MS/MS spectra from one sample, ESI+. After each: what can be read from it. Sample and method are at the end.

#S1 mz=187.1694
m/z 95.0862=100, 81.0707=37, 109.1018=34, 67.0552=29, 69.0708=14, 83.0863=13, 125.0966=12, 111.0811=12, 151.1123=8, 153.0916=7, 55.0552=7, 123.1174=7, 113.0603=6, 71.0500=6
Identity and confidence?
C11H23O2+; most likely C11H22O2 as [M+H]+. No structure assigned. Observed at 666 s.
Assigned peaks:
55.0552 C4H7+
67.0552 C5H7+
69.0708 C5H9+
71.0500 C4H7O+
81.0707 C6H9+
83.0863 C6H11+
95.0862 C7H11+ (C4H12O2 lost)
109.1018 C8H13+ (C3H10O2 lost)
123.1174 C9H15+ (C2H8O2 lost)
125.0966 C8H13O+ (C3H10O lost)

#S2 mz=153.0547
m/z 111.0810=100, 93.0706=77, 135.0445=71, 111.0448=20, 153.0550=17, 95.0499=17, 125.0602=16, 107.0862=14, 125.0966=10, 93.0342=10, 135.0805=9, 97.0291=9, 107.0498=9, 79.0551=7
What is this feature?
The ion is C8H9O3+. Observed at 666 s.
Assigned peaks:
79.0551 C6H7+ (C2H2O3 lost)
93.0342 C6H5O+ (C2H4O2 lost)
95.0499 C6H7O+ (C2H2O2 lost)
97.0291 C5H5O2+ (C3H4O lost)
107.0498 C7H7O+ (CH2O2 lost)
111.0448 C6H7O2+ (C2H2O lost)
125.0602 C7H9O2+ (CO lost)
135.0445 C8H7O2+ (H2O lost)
153.0550 C8H9O3+ precursor

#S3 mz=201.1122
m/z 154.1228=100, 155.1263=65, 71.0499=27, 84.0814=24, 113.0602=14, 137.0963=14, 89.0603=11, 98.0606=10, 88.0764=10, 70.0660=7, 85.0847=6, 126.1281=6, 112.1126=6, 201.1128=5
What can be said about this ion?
Losses from the precursor: CH2O2 + H2O to 137.0963. By mass alone: 89.0603 C4H9O2+, 84.0814 C5H10N+, 71.0499 C4H7O+, 70.0660 C4H8N+. Commonly read as 84.0814 (lysine or pipecolate immonium), though other structures fit. Observed at 666 s.

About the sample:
Sample origin: Mus musculus
Acquired on: Q-Exactive
Study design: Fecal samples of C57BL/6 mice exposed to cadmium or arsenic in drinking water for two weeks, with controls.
Method: nanoLC Q-Exactive positive DDA
Medium: drinking water
Time: 2 weeks exposure
Material: feces
Strain: C57BL/6
Title: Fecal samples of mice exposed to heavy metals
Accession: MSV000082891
